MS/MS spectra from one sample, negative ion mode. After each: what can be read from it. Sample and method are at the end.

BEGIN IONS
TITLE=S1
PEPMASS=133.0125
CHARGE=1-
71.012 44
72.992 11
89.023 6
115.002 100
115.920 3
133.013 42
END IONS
Precursor loses H2O to 115.002, C2H4O2 to 72.992. Eluted at 10.9 min. Energy setting: 35.

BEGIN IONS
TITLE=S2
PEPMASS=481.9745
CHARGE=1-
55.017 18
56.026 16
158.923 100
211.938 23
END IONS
Ion formula probably C9H15N3O14P3-. Much of the strong signal is not assigned to this ion. Eluted at 11.4 min. Energy setting: 35.

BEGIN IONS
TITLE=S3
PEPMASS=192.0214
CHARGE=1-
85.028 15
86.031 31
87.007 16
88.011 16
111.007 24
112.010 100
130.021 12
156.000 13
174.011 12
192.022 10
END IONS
Precursor loses H2O to 174.011, 2 H2O to 156.000. Eluted at 11.2 min. Energy setting: 35.

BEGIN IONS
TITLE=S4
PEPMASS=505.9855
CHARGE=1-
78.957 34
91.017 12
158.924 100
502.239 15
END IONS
Ion formula probably C10H15N5O13P3-. Much of the strong signal is not assigned to this ion. Eluted at 11.4 min. Energy setting: 35.

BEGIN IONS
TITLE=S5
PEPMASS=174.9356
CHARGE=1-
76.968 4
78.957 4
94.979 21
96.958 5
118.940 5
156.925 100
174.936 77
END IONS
Likely inorganic or metal-containing ion. Eluted at 10.5 min. Energy setting: 35.

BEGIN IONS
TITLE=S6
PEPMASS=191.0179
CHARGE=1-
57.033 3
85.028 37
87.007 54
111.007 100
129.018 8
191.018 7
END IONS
Ion formula probably C6H7O7-. The call may need more than this one scan. Much of the strong signal is not assigned to this ion. Eluted at 10.7 min. Energy setting: 35.

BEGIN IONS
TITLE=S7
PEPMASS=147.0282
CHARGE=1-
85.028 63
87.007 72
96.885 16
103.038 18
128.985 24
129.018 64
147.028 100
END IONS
Precursor loses H2O to 129.018, CO2 to 103.038, C2H4O2 to 87.007. Eluted at 11.3 min. Energy setting: 35.

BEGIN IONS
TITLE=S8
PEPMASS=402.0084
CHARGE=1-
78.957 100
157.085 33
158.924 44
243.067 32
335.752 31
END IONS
Ion formula probably C9H14N3O11P2-. Much of the strong signal is not assigned to this ion. Eluted at 11.1 min. Energy setting: 35.

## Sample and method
Organism or sample type: Homo sapiens
Acquired on: Thermo Q Exactive Orbitrap
Preparation in this study: Cells rinsed in ice-cold ammonium acetate, extracted with 80% methanol, dried, resuspended in water/acetonitrile; ZIC-pHILIC HILIC column, Q-Exactive, polarity switching, MS1 resolution 70,000.
Time: day 3
Treatment: IL-2 and IL-15 stimulation
Material: primary NK cells from blood
Title: Primary human and mouse NK cell metabolomics
